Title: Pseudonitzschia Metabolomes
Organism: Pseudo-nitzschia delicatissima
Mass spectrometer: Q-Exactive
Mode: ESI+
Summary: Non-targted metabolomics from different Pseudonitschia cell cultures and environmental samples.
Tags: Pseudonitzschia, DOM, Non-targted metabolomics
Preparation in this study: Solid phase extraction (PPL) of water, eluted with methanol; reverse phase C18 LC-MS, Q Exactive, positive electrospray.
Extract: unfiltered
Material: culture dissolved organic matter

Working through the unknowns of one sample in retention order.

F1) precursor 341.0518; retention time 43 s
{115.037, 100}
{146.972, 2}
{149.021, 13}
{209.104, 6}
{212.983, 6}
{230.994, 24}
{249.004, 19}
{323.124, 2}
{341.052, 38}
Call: Likely O=S(=O)(O)CC1OC(OCC(O)CO)C(O)C(O)C1O or a close isomer (C9H18O10S, [M+Na]+).
Assigned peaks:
- 115.037 C3H8NaO3+
- 249.004 C6H10NaO7S+ (C3H8O3 lost)
- 341.052 precursor
Candidates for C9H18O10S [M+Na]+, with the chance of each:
- O=S(=O)(O)CC1OC(OCC(O)CO)C(O)C(O)C1O 71%
- O=S(=O)(O)CC1OC(OC(CO)CO)C(O)C(O)C1O 13%
- not listed 16%

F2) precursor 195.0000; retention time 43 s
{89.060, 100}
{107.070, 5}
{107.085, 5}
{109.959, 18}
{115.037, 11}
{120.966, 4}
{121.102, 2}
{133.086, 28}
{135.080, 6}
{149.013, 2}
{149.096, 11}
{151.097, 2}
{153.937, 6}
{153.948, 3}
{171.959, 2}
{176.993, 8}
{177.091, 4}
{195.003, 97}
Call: No confident formula. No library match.

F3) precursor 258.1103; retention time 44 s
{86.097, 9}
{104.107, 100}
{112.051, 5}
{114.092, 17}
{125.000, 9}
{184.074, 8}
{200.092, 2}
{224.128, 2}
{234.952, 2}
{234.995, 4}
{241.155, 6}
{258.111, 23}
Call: Low-mass fragments fit 114.092 C6H12NO+, 104.107 C5H14NO+, 86.097 C5H12N+. Formula candidates: C8H21NO6P+, score 0.48; C10H21KNO4+, score 0.14; C13H17NNaO3+, score 0.08. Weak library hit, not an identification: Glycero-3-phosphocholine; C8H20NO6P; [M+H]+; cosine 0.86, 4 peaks.

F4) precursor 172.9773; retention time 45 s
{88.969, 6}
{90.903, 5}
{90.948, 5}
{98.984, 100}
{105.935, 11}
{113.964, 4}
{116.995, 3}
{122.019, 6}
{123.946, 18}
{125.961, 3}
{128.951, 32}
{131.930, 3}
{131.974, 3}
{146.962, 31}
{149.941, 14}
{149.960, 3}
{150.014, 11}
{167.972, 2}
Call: Likely inorganic or metal-containing ion.

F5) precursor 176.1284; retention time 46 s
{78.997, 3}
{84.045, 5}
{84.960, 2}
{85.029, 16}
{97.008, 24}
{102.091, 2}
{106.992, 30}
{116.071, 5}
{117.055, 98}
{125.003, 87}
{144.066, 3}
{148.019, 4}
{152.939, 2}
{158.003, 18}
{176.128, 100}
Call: Composition C8H18NO3+; not identified further. This scan alone may not settle the call.

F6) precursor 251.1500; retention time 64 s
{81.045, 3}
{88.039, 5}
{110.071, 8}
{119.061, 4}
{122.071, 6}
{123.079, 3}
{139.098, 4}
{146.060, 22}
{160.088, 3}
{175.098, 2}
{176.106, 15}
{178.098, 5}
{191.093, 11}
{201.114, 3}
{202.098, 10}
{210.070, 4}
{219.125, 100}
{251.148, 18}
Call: C12H19N4O2+; most likely C12H18N4O2 as [M+H]+. No structure assigned. This scan alone may not settle the call.
Assigned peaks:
- 88.039 C3H6NO2+
- 110.071 C5H8N3+
- 122.071 C6H8N3+
- 139.098 C6H11N4+
- 146.060 C9H8NO+
- 176.106 C9H12N4+•
- 178.098 C9H12N3O+ (C3H7NO lost)
- 191.093 C9H11N4O+ (C3H8O lost)
- 202.098 C11H12N3O+ (CH7NO lost)
- 219.125 C11H15N4O+ (CH4O lost)
- 251.148 precursor
Candidates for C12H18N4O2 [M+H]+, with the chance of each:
- CC(=CCCO)N(C=O)Cc1cnc(C)nc1N 15%
- not listed 85%

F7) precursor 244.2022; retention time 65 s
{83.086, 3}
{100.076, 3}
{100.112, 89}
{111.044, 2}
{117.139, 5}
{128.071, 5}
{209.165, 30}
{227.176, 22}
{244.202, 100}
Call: Tentatively N'-(6-aminohexyl)hexanediamide, NCCCCCCNC(=O)CCCCC(N)=O (C12H25N3O2, [M+H]+).
Assigned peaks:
- 100.112 C6H14N+
- 117.139 C6H17N2+
- 128.071 C6H10NO2+
- 209.165 C12H21N2O+ (H2O + NH3 lost)
- 227.176 C12H23N2O2+ (NH3 lost)
- 244.202 precursor
Candidates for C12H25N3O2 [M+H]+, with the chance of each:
- N'-(6-aminohexyl)hexanediamide, NCCCCCCNC(=O)CCCCC(N)=O 52%
- not listed 48%

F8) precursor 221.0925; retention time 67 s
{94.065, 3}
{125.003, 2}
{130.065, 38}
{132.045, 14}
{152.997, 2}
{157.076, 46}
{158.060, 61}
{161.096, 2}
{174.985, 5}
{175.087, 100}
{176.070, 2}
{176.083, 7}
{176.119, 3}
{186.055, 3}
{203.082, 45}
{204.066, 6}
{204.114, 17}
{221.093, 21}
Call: Tentatively Oxindolylalanine, NC(CC1C(=O)Nc2ccccc21)C(=O)O (C11H12N2O3, [M+H]+).
Assigned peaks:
- 130.065 C9H8N+ (C2H5NO3 lost)
- 132.045 C8H6NO+ (C3H7NO2 lost)
- 157.076 C10H9N2+ (CH2O2 + H2O lost)
- 158.060 C10H8NO+ (CH5NO2 lost)
- 175.087 C10H11N2O+ (CH2O2 lost)
- 203.082 C11H11N2O2+ (H2O lost)
- 204.066 C11H10NO3+ (NH3 lost)
- 221.093 precursor
Candidates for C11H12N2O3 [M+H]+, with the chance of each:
- Oxindolylalanine, NC(CC1C(=O)Nc2ccccc21)C(=O)O 62%
- O=C(O)C1CC2c3ccccc3NOC2N1 4%
- 2-(3-amino-2-oxo-3,4-dihydro-1H-quinolin-4-yl)acetic acid, NC1C(=O)Nc2ccccc2C1CC(=O)O 4%
- O=C(O)C1CC2(O)c3ccccc3NC2N1 3%
- not listed 27%

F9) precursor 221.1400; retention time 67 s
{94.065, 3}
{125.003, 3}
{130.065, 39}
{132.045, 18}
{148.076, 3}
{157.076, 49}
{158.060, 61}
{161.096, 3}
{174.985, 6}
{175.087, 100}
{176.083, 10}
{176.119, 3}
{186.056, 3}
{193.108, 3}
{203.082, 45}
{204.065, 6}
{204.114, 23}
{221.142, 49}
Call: Best ion formula, uncertain: C11H17N4O+. The call may need more than this one scan.
Assigned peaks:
- 130.065 C9H8N+ (C2H9N3O lost)
- 132.045 C8H6NO+ (C3H11N3 lost)
- 157.076 C10H9N2+ (CH8N2O lost)
- 175.087 C10H11N2O+ (CH6N2 lost)
- 176.083 C9H10N3O+ (C2H7N lost)
- 204.114 C11H14N3O+ (NH3 lost)
- 221.142 precursor

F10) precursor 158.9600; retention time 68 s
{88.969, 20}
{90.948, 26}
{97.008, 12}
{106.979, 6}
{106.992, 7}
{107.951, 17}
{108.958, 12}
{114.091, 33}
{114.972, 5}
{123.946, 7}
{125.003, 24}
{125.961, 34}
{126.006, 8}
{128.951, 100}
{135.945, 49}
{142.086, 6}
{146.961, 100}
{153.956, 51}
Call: Likely inorganic or metal-containing ion.

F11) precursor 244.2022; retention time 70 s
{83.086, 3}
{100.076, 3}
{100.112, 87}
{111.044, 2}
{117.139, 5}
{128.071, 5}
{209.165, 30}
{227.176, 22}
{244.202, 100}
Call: Tentatively N'-(6-aminohexyl)hexanediamide, NCCCCCCNC(=O)CCCCC(N)=O (C12H25N3O2, [M+H]+).
Assigned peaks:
- 100.112 C6H14N+
- 117.139 C6H17N2+
- 128.071 C6H10NO2+
- 209.165 C12H21N2O+ (H2O + NH3 lost)
- 227.176 C12H23N2O2+ (NH3 lost)
- 244.202 precursor
Candidates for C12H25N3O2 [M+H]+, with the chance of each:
- N'-(6-aminohexyl)hexanediamide, NCCCCCCNC(=O)CCCCC(N)=O 52%
- not listed 48%

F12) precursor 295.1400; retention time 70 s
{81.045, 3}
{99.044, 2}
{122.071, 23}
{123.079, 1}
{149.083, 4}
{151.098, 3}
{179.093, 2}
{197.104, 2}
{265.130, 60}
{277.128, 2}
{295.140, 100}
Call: Best ion formula, uncertain: C13H19N4O4+.
Assigned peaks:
- 81.045 C4H5N2+
- 122.071 C6H8N3+
- 149.083 C7H9N4+
- 151.098 C7H11N4+
- 265.130 C12H17N4O3+ (CH2O lost)
- 295.140 precursor

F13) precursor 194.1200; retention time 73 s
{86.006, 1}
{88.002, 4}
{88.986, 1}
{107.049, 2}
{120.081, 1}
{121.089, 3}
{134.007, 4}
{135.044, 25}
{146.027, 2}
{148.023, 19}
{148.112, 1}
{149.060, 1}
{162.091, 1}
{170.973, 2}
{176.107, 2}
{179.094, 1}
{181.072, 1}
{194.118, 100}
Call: C11H16NO2+; most likely C11H15NO2 as [M+H]+. No structure assigned.
Assigned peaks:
- 107.049 C7H7O+ (C4H9NO lost)
- 120.081 C8H10N+ (C3H6O2 lost)
- 121.089 C8H11N+•
- 135.044 C8H7O2+ (C3H9N lost)
- 176.107 C11H14NO+ (H2O lost)
- 194.118 precursor

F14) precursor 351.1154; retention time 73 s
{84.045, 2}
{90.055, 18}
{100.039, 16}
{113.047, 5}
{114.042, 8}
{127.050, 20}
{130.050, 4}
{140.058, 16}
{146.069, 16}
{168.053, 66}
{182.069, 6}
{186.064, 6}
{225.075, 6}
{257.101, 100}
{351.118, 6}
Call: Low-mass fragments fit 127.050 C5H7N2O2+, 100.039 C4H6NO2+, 90.055 C3H8NO2+. No confident formula. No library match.

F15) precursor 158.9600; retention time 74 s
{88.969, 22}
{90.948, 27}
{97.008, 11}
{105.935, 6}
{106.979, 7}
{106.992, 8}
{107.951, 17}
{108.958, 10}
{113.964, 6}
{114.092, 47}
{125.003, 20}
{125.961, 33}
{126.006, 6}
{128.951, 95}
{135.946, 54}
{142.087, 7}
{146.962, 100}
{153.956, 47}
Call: Likely inorganic or metal-containing ion.

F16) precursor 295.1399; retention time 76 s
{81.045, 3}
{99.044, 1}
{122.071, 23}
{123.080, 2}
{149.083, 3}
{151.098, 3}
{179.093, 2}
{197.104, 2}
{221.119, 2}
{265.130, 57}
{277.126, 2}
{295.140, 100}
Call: Best ion formula, uncertain: C13H19N4O4+.
Assigned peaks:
- 81.045 C4H5N2+
- 122.071 C6H8N3+
- 149.083 C7H9N4+
- 265.130 C12H17N4O3+ (CH2O lost)
- 295.140 precursor

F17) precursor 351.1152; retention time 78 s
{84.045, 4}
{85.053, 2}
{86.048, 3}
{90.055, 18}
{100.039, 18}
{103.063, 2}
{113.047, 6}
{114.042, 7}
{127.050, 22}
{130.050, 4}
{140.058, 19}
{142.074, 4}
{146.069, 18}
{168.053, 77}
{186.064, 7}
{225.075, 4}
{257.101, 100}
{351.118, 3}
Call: Low-mass fragments fit 127.050 C5H7N2O2+, 100.039 C4H6NO2+, 90.055 C3H8NO2+. No confident formula. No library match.

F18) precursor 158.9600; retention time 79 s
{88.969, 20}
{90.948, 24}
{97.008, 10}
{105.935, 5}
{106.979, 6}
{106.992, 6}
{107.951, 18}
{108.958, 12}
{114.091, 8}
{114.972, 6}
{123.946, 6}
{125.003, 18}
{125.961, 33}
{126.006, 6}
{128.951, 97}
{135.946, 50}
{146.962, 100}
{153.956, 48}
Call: Likely inorganic or metal-containing ion.

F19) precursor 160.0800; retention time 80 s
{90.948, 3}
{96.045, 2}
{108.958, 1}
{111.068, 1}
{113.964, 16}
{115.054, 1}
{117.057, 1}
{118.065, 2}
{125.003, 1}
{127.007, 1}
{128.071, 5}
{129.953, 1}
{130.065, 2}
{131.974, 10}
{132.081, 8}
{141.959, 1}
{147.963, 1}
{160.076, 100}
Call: No confident formula. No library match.

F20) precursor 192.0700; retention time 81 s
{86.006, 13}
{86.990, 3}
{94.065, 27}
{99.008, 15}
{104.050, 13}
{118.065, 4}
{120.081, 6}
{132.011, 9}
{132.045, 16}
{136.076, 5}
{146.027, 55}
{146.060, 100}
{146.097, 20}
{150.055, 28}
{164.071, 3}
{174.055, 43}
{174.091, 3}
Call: C7H14NO3S+; most likely C7H13NO3S as [M+H]+. No structure assigned. Some main peaks are unassigned, so the spectrum may be mixed.

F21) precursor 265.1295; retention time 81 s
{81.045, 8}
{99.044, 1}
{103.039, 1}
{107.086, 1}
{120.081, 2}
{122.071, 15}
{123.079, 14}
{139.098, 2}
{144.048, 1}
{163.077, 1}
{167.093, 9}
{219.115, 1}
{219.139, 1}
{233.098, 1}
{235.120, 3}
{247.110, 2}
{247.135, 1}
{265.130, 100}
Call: Composition C12H17N4O3+; not identified further. This scan alone may not settle the call.
Assigned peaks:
- 81.045 C4H5N2+
- 99.044 C5H7O2+
- 103.039 C4H7O3+
- 107.086 C8H11+
- 120.081 C8H10N+
- 122.071 C6H8N3+
- 123.079 C6H9N3+•
- 139.098 C6H11N4+
- 167.093 C7H11N4O+ (C5H6O2 lost)
- 265.130 precursor

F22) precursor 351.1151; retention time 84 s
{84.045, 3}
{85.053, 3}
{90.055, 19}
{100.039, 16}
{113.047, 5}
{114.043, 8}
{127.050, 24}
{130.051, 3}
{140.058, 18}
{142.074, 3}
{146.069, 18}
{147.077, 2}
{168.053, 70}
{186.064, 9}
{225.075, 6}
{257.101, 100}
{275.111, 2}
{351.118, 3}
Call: Low-mass fragments fit 127.050 C5H7N2O2+, 100.039 C4H6NO2+, 90.055 C3H8NO2+. No confident formula. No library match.

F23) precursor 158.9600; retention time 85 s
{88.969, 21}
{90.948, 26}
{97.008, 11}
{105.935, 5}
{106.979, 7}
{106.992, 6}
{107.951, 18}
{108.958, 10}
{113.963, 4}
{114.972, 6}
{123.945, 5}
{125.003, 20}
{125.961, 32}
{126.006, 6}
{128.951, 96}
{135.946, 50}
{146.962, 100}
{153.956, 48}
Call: Likely inorganic or metal-containing ion.

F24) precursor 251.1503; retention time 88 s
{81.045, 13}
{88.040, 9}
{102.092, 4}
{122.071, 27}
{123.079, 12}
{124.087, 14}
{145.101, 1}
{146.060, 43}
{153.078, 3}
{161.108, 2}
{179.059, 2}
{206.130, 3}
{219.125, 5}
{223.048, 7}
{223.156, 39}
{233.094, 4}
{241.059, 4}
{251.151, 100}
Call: C12H19N4O2+; most likely C12H18N4O2 as [M+H]+. No structure assigned.
Assigned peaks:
- 81.045 C4H5N2+
- 88.040 C3H6NO2+
- 102.092 C5H12NO+
- 122.071 C6H8N3+
- 123.079 C6H9N3+•
- 124.087 C6H10N3+
- 146.060 C9H8NO+
- 153.078 C6H9N4O+ (C6H10O lost)
- 219.125 C11H15N4O+ (CH4O lost)
- 223.156 C11H19N4O+ (CO lost)
- 251.151 precursor
Candidates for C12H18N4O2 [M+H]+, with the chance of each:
- CC(=CCCO)N(C=O)Cc1cnc(C)nc1N 17%
- not listed 83%

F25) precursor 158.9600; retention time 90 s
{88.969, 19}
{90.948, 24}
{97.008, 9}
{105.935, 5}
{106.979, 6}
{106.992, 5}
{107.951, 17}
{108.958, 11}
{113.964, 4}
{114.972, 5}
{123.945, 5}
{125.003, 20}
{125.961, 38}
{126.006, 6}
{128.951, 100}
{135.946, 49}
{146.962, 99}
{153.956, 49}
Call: Likely inorganic or metal-containing ion.
